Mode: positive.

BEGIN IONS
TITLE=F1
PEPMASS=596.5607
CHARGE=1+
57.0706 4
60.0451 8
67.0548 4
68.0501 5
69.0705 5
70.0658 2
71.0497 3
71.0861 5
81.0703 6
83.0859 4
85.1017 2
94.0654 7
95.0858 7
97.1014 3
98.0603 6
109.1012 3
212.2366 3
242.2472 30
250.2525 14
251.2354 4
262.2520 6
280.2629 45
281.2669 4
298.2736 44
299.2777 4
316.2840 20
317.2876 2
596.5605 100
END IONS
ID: Ion formula probably C37H74NO4+. tR 15.0 min.

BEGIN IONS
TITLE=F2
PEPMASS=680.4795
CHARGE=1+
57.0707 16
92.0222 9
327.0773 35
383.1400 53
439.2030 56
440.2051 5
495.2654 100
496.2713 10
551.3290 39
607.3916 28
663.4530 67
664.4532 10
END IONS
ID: [M+NH4]+ of C42H63O4P, probably Tris(2,4-di-tert-butylphenyl)phosphate, CC(C)(C)c1ccc(OP(=O)(Oc2ccc(C(C)(C)C)cc2C(C)(C)C)Oc2ccc(C(C)(C)C)cc2C(C)(C)C)c(C(C)(C)C)c1. Class: Organic phosphoric acids and derivatives. tR 15.1 min.
Fragment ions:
607.3916: C38H56O4P+ (C4H11N lost)
551.3290: C34H48O4P+
495.2654: C30H40O4P+
439.2030: C26H32O4P+
57.0707: C4H9+ from *C(C)(C)C
Ranked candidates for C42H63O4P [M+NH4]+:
Tris(2,4-di-tert-butylphenyl)phosphate, CC(C)(C)c1ccc(OP(=O)(Oc2ccc(C(C)(C)C)cc2C(C)(C)C)Oc2ccc(C(C)(C)C)cc2C(C)(C)C)c(C(C)(C)C)c1: 0.85
something else: 0.15

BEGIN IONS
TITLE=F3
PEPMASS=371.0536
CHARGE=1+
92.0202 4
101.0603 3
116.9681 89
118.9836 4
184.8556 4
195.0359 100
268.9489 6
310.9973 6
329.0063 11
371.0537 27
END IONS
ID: Likely metal adduct ion. tR 15.1 min.

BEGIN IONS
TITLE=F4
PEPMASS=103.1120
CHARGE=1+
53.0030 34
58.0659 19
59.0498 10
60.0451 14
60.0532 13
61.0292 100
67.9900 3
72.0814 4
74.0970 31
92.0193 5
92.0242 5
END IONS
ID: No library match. Formula: undetermined. Small ions: 74.0970 C4H12N+. tR 15.1 min.

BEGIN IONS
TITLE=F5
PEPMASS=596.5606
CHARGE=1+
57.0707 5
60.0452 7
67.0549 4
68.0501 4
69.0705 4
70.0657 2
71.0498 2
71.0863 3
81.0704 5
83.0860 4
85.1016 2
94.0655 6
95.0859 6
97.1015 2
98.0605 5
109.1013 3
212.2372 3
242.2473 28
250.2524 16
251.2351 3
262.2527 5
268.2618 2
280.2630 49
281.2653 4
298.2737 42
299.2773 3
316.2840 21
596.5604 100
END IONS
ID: Ion formula probably C37H74NO4+. tR 15.2 min.

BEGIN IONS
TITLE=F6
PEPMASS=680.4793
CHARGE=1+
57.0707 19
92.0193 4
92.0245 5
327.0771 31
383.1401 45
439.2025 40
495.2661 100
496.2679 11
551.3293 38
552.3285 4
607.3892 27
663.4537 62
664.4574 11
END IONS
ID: [M+NH4]+ of C42H63O4P, probably Tris(2,4-di-tert-butylphenyl)phosphate, CC(C)(C)c1ccc(OP(=O)(Oc2ccc(C(C)(C)C)cc2C(C)(C)C)Oc2ccc(C(C)(C)C)cc2C(C)(C)C)c(C(C)(C)C)c1. Class: Organic phosphoric acids and derivatives. tR 15.2 min.
Fragment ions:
663.4537: C42H64O4P+ (NH3 lost)
551.3293: C34H48O4P+
495.2661: C30H40O4P+
57.0707: C4H9+ from *C(C)(C)C
Ranked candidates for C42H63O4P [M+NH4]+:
Tris(2,4-di-tert-butylphenyl)phosphate, CC(C)(C)c1ccc(OP(=O)(Oc2ccc(C(C)(C)C)cc2C(C)(C)C)Oc2ccc(C(C)(C)C)cc2C(C)(C)C)c(C(C)(C)C)c1: 0.84
something else: 0.16

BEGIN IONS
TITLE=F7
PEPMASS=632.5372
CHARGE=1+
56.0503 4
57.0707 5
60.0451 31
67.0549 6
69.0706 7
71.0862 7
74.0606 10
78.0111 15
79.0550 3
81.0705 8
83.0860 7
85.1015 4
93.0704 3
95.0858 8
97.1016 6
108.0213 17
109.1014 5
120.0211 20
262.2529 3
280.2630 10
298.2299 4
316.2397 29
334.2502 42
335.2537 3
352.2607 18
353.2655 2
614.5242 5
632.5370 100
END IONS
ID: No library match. Formula: undetermined. Small ions: 109.1014 C8H13+, 97.1016 C7H13+, 95.0858 C7H11+, 93.0704 C7H9+, 85.1015 C6H13+, 83.0860 C6H11+, 81.0705 C6H9+, 74.0606 C3H8NO+, 67.0549 C5H7+. tR 15.2 min.

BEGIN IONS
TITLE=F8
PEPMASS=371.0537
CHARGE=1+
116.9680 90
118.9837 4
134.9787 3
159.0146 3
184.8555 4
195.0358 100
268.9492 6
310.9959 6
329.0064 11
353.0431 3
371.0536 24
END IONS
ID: Likely metal adduct ion. tR 15.3 min.

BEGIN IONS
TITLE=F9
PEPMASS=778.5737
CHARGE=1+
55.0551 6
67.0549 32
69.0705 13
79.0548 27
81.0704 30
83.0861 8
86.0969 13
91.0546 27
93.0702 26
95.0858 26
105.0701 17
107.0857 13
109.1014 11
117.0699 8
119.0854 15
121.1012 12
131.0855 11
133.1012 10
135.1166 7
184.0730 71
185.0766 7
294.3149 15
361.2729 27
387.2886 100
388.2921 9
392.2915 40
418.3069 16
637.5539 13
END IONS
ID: Ion formula C45H81NO7P+; adduct and structure open. Class: Glycerophospholipids. tR 15.3 min.
Fragment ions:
184.0730: C5H15NO4P+
135.1166: C10H15+
133.1012: C10H13+
131.0855: C10H11+
121.1012: C9H13+
119.0854: C9H11+
117.0699: C9H9+
109.1014: C8H13+
107.0857: C8H11+
105.0701: C8H9+
95.0858: C7H11+
93.0702: C7H9+
91.0546: C7H7+
86.0969: C5H12N+
83.0861: C6H11+
81.0704: C6H9+
79.0548: C6H7+
69.0705: C5H9+
67.0549: C5H7+
55.0551: C4H7+

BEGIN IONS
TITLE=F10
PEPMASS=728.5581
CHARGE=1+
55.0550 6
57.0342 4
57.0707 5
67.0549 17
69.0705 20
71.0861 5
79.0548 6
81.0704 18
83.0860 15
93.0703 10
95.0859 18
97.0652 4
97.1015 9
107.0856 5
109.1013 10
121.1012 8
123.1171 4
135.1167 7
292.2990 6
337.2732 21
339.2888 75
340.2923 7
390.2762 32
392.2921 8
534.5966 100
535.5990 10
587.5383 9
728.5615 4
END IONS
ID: Ion formula C41H79NO7P+; adduct and structure open. tR 15.3 min.

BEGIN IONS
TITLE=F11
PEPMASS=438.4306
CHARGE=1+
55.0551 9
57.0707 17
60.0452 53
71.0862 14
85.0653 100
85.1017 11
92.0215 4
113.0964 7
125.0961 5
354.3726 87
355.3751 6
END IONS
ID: Ion formula probably C28H56NO2+. tR 15.3 min.
Fragment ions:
125.0961: C8H13O+
113.0964: C7H13O+
85.1017: C6H13+
85.0653: C5H9O+
71.0862: C5H11+
60.0452: C2H6NO+
57.0707: C4H9+
55.0551: C4H7+

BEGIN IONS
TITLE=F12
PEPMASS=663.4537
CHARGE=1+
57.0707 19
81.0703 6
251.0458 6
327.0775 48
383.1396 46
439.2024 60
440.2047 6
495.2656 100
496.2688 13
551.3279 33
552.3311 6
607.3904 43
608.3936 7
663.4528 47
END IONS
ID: [M+H]+ of C42H63O4P; probably Tris(2,4-di-tert-butylphenyl)phosphate, CC(C)(C)c1ccc(OP(=O)(Oc2ccc(C(C)(C)C)cc2C(C)(C)C)Oc2ccc(C(C)(C)C)cc2C(C)(C)C)c(C(C)(C)C)c1 or a near isomer. tR 15.3 min.

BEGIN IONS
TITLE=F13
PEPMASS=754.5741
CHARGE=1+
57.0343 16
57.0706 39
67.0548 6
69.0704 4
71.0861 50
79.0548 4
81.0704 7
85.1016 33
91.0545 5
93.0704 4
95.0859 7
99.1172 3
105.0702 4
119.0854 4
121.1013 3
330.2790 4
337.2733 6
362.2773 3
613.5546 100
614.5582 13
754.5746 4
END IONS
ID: Ion formula probably C43H81NO7P+. Class: Glycerophospholipids. tR 15.3 min.
Fragment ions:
754.5746: C43H81NO7P+ precursor
330.2790: C22H36NO+
95.0859: C7H11+
93.0704: C7H9+
91.0545: C7H7+
85.1016: C6H13+
81.0704: C6H9+
71.0861: C5H11+
69.0704: C5H9+
67.0548: C5H7+
57.0706: C4H9+
57.0343: C3H5O+

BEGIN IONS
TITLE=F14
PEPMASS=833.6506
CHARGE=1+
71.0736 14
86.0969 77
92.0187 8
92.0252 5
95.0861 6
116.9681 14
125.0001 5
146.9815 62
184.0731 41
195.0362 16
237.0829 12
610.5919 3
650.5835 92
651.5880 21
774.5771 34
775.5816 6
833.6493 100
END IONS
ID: Ion formula C47H91N2NaO6P+; adduct and structure open. tR 15.4 min.
Fragment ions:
833.6493: C47H91N2NaO6P+ precursor
774.5771: C44H82NNaO6P+ (C3H9N lost)
146.9815: C2H5NaO4P+
95.0861: C7H11+
86.0969: C5H12N+

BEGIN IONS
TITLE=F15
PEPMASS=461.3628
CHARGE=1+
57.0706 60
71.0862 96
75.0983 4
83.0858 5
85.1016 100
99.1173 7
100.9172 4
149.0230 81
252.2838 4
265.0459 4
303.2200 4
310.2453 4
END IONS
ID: [M+H]+ of C29H48O4; a weak lead is CC(C)CCCCCCCCOC(=O)c1ccccc1C(=O)OCCCCCCCC(C)C or something close to it. tR 15.4 min.
Fragment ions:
149.0230: C8H5O3+
99.1173: C7H15+
85.1016: C6H13+
83.0858: C6H11+
71.0862: C5H11+
57.0706: C4H9+
Ranked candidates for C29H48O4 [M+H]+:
CC(C)CCCCCCCCOC(=O)c1ccccc1C(=O)OCCCCCCCC(C)C: 0.16
1-O-decyl 2-O-undecyl benzene-1,2-dicarboxylate, CCCCCCCCCCCOC(=O)c1ccccc1C(=O)OCCCCCCCCCC: 0.08
CC(C)CCCCCCCCCCOC(=O)c1ccccc1C(=O)OCCCCCC(C)C: 0.05
1-O-decyl 2-O-(9-methyldecyl) benzene-1,2-dicarboxylate, CCCCCCCCCCOC(=O)c1ccccc1C(=O)OCCCCCCCCC(C)C: 0.04
2-O-(8-methylnonyl) 1-O-undecyl benzene-1,2-dicarboxylate, CCCCCCCCCCCOC(=O)c1ccccc1C(=O)OCCCCCCCC(C)C: 0.03
something else: 0.64

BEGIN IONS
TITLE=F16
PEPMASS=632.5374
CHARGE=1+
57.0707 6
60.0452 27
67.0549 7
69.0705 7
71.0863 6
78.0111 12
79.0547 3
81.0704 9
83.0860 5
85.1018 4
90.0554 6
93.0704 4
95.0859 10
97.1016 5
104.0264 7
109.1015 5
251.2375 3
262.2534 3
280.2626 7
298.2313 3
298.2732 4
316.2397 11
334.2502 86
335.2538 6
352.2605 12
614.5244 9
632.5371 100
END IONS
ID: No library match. Formula: undetermined. Small ions: 109.1015 C8H13+, 97.1016 C7H13+, 95.0859 C7H11+, 90.0554 C3H8NO2+, 83.0860 C6H11+, 81.0704 C6H9+, 69.0705 C5H9+. tR 15.4 min.

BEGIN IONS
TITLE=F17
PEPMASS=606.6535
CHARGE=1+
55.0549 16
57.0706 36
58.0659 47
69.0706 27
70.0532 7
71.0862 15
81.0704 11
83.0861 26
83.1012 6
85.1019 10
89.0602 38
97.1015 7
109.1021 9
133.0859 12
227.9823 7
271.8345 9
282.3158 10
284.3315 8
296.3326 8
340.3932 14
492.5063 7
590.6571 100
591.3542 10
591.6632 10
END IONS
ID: Ion formula probably C41H84NO+. This spectrum alone may not be enough to confirm it. tR 15.4 min.
Fragment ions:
296.3326: C20H42N+
284.3315: C19H42N+
282.3158: C19H40N+
109.1021: C8H13+
97.1015: C7H13+
85.1019: C6H13+
83.0861: C6H11+
81.0704: C6H9+
71.0862: C5H11+
69.0706: C5H9+
58.0659: C3H8N+
57.0706: C4H9+
55.0549: C4H7+

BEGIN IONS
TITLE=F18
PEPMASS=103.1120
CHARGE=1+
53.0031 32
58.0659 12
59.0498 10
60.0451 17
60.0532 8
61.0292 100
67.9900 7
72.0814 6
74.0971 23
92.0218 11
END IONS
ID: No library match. Formula: undetermined. Small ions: 74.0971 C4H12N+, 72.0814 C4H10N+. tR 15.4 min.

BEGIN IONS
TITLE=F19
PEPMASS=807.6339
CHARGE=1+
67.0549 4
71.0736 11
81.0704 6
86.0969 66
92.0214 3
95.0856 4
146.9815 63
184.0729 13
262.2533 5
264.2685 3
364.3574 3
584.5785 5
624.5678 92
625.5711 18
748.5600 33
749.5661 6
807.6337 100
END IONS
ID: Ion formula C45H89N2NaO6P+; adduct and structure open. tR 15.5 min.
Fragment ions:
807.6337: C45H89N2NaO6P+ precursor
584.5785: C40H74NO+
262.2533: C18H32N+
146.9815: C2H5NaO4P+
95.0856: C7H11+
86.0969: C5H12N+
81.0704: C6H9+
67.0549: C5H7+

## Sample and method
Source: Homo sapiens
Mass spectrometer: Q-Exactive MS
Study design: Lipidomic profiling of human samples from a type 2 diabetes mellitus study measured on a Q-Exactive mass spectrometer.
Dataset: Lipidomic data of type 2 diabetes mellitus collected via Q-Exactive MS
Keywords: metabolomics
MassIVE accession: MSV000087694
